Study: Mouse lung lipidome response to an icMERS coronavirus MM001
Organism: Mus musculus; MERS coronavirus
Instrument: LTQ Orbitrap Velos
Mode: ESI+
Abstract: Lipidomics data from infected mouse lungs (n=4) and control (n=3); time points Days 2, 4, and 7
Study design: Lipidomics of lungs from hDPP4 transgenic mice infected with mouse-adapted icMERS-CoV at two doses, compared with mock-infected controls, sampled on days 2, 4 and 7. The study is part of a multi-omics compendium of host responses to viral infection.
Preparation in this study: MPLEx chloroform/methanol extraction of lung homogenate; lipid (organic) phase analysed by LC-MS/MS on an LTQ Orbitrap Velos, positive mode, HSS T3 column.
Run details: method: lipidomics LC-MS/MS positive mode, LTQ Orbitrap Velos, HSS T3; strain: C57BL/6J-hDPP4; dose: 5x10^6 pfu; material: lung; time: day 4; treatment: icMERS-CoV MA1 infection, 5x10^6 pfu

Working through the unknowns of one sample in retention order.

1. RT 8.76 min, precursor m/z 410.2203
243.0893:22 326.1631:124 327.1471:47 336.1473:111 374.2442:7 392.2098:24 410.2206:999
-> Best ion formula, uncertain: C21H33ClN3O3+.
Peak formulas, by exact mass: 243.0893 C11H16ClN2O2+ | 326.1631 C16H25ClN3O2+ (C5H8O lost) | 327.1471 C16H24ClN2O3+ (C5H9N lost) | 336.1473 C17H23ClN3O2+ (C4H10O lost) | 374.2442 C21H32N3O3+ (HCl lost) | 392.2098 C21H31ClN3O2+ (H2O lost) | 410.2206 precursor

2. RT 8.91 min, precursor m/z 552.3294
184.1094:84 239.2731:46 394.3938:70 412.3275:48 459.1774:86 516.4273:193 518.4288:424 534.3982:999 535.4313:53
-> Best ion formula, uncertain: C26H51NO9P+. A better scan would help confirm this. Much of the strong signal is not assigned to this ion.

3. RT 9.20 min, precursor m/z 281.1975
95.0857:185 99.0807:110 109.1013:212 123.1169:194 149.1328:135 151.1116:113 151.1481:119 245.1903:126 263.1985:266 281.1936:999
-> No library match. Formula: undetermined. Low-mass fragments fit 151.1481 C11H19+, 149.1328 C11H17+, 123.1169 C9H15+, 109.1013 C8H13+, 95.0857 C7H11+.

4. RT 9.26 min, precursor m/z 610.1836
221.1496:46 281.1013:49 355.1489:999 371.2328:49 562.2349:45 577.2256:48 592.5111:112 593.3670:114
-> Likely siloxane background ion. A better scan would help confirm this.

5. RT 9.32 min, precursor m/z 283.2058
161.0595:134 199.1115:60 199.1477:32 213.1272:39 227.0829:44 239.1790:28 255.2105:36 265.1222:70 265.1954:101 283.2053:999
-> Best ion formula, uncertain: C20H27O+.
Peak formulas, by exact mass: 199.1115 C14H15O+ (C6H12 lost) | 199.1477 C15H19+ (C5H8O lost) | 213.1272 C15H17O+ (C5H10 lost) | 239.1790 C18H23+ (C2H4O lost) | 255.2105 C19H27+ (CO lost) | 265.1954 C20H25+ (H2O lost) | 283.2053 precursor

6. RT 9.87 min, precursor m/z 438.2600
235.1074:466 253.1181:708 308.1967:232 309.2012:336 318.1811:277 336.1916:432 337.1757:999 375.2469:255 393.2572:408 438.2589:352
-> Ion C22H36N3O6+, likely [M+H]+ of C22H35N3O6; structure open. Class: Carboxylic acids and derivatives.
Peak formulas, by exact mass: 235.1074 C12H15N2O3+ | 253.1181 C12H17N2O4+ | 308.1967 C16H26N3O3+ | 309.2012 C13H29N2O6+ | 318.1811 C17H24N3O3+ | 336.1916 C17H26N3O4+ | 337.1757 C17H25N2O5+ | 438.2589 precursor

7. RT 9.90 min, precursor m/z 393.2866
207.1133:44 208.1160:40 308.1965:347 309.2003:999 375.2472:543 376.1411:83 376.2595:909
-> Best ion formula, uncertain: C21H37N4O3+.

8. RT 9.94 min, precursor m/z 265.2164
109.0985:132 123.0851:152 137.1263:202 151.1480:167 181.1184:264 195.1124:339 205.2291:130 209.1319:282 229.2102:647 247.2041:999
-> Best ion formula, uncertain: C17H29O2+. Much of the strong signal is not assigned to this ion.

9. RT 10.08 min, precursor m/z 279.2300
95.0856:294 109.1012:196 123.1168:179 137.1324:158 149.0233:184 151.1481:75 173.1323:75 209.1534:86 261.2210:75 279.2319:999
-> Likely the lipid FA 18:3 (C18H30O2, [M+H]+).
Peak formulas, by exact mass: 95.0856 C7H11+ | 109.1012 C8H13+ | 123.1168 C9H15+ | 137.1324 C10H17+ | 151.1481 C11H19+ | 209.1534 C13H21O2+ (C5H10 lost) | 261.2210 C18H29O+ (H2O lost) | 279.2319 precursor

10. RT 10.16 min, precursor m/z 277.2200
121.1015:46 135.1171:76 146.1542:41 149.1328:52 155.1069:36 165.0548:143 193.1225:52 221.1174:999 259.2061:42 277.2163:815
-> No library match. Formula: undetermined.

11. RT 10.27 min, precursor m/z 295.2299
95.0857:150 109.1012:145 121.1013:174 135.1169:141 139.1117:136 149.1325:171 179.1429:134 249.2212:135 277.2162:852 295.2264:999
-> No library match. Formula: undetermined. Low-mass fragments fit 95.0857 C7H11+.

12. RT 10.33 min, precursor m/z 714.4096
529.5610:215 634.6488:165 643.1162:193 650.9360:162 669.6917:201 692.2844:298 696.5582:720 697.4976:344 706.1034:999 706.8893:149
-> Best ion formula, uncertain: C33H64NO13S+. A better scan would help confirm this. Much of the strong signal is not assigned to this ion.

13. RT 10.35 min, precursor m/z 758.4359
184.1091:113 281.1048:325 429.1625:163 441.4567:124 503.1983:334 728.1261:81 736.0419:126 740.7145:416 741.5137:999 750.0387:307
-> Likely siloxane background ion. A better scan would help confirm this.

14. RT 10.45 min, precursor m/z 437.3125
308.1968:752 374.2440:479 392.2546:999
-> Best ion formula, uncertain: C23H41N4O4+.
Peak formulas, by exact mass: 308.1968 C16H26N3O3+ | 374.2440 C21H32N3O3+ (C2H9NO lost) | 392.2546 C21H34N3O4+ (C2H7N lost)

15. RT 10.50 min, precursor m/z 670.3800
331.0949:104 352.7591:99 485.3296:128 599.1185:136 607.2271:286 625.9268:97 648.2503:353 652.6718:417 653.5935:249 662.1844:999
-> Best ion formula, uncertain: C31H60NO12S+. A better scan would help confirm this. Much of the strong signal is not assigned to this ion.

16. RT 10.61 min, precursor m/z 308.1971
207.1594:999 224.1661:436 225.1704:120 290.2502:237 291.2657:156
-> Best ion formula, uncertain: C16H26N3O3+. A better scan would help confirm this.

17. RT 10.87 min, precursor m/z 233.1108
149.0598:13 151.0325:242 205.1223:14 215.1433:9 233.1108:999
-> Tentatively N-Cyclohexyl-1,3-benzothiazol-2-amine, c1ccc2sc(NC3CCCCC3)nc2c1 or a related isomer (C13H16N2S, [M+H]+).
Peak formulas, by exact mass: 151.0325 C7H7N2S+ (C6H10 lost) | 233.1108 precursor
Possible structures for C13H16N2S [M+H]+ (probability): N-Cyclohexyl-1,3-benzothiazol-2-amine, c1ccc2sc(NC3CCCCC3)nc2c1 43% | other 57%

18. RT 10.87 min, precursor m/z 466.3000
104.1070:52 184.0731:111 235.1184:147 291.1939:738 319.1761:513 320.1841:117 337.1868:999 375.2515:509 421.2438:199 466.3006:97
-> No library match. Formula: undetermined. Mass differences fit C2H7N to 421.2438. Low-mass fragments fit 104.1070 C5H14NO+.

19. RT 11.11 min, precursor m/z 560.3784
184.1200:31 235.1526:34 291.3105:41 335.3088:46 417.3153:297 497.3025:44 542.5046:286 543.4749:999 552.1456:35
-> Best ion formula, uncertain: C29H54NO9+. A better scan would help confirm this. Much of the strong signal is not assigned to this ion.

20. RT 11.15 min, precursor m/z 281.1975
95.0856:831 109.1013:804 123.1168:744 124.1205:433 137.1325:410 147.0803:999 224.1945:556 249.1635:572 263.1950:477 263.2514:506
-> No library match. Formula: undetermined. Low-mass fragments fit 137.1325 C10H17+, 123.1168 C9H15+, 109.1013 C8H13+, 95.0856 C7H11+.

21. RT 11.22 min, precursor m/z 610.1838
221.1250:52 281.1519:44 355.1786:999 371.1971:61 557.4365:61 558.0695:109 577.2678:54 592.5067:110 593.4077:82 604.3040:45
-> Likely siloxane background ion. A better scan would help confirm this.

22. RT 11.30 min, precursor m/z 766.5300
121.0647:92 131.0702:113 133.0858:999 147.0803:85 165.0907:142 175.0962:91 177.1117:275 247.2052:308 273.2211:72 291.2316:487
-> Tentatively CCCCCCCCCc1ccc(OCCOCCOCCOCCOCCOCCOCCOCCOCCOCCOCCOCCO)cc1 or a related isomer (C39H72O13, [M+NH4]+). Class: Phenol ethers.
Peak formulas, by exact mass: 121.0647 C8H9O+ | 131.0702 C6H11O3+ | 133.0858 C6H13O3+ | 147.0803 C10H11O+ | 165.0907 C10H13O2+ | 175.0962 C8H15O4+ | 177.1117 C8H17O4+ | 247.2052 C17H27O+ | 273.2211 C19H29O+ | 291.2316 C19H31O2+
Possible structures for C39H72O13 [M+NH4]+ (probability): CCCCCCCCCc1ccc(OCCOCCOCCOCCOCCOCCOCCOCCOCCOCCOCCOCCO)cc1 20% | CCC(C)CCC(CC)c1ccc(OCCOCCOCCOCCOCCOCCOCCOCCOCCOCCOCCOCCO)cc1 4% | CCCCCCC(C)(C)c1ccc(OCCOCCOCCOCCOCCOCCOCCOCCOCCOCCOCCOCCO)cc1 3% | other 73%

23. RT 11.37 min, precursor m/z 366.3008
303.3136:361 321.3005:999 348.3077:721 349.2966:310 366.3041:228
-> The ion is C22H40NO3+. A better scan would help confirm this.
Peak formulas, by exact mass: 349.2966 C22H39NO2+• | 366.3041 precursor

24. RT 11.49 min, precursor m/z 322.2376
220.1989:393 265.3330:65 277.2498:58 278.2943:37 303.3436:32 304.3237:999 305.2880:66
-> The ion is C19H32NO3+. A better scan would help confirm this. Much of the strong signal is not assigned to this ion.

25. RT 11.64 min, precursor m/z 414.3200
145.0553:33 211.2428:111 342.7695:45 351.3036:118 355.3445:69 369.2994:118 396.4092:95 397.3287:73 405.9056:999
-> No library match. Formula: undetermined. Mass differences fit CH3NO to 369.2994, C8H13NO5 to 211.2428.

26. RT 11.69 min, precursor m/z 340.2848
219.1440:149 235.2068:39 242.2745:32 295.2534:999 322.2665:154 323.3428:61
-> Best ion formula, uncertain: C20H38NO3+. A better scan would help confirm this.

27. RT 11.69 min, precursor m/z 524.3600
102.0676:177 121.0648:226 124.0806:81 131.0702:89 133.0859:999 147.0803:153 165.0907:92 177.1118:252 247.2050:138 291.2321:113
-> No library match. Tentative formulas, best first: C29H50NO7+, score 0.17.

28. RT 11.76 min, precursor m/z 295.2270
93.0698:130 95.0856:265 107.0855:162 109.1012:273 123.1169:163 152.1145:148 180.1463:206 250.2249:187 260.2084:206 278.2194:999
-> Best ion formula, uncertain: C18H31O3+. Much of the strong signal is not assigned to this ion.

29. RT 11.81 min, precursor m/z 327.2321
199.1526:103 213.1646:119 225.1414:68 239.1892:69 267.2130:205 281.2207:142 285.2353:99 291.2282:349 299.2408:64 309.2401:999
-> Best ion formula, uncertain: C22H31O2+. Much of the strong signal is not assigned to this ion.

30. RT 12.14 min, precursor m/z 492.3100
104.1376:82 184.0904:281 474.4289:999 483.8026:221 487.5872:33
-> The ion is C24H47NO7P+. A better scan would help confirm this. Much of the strong signal is not assigned to this ion.

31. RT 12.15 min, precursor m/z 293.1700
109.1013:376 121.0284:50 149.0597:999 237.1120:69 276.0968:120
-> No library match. Tentative formulas, best first: C12H25N2O6+, score 0.36. Low-mass fragments fit 109.1013 C8H13+.

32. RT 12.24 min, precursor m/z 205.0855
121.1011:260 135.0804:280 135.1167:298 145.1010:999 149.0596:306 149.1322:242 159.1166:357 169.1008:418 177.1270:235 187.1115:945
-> The ion is C12H13O3+.

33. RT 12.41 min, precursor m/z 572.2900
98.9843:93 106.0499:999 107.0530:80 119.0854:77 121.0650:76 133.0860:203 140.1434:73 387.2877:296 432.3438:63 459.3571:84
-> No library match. Formula: undetermined. Low-mass fragments fit 140.1434 C9H18N+, 119.0854 C9H11+, 106.0499 C3H8NO3+.

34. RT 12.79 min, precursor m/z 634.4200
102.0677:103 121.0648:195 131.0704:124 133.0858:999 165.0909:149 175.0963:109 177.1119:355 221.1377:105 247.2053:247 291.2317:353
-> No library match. Tentative formulas, best first: C36H61NO6P+, score 0.24.
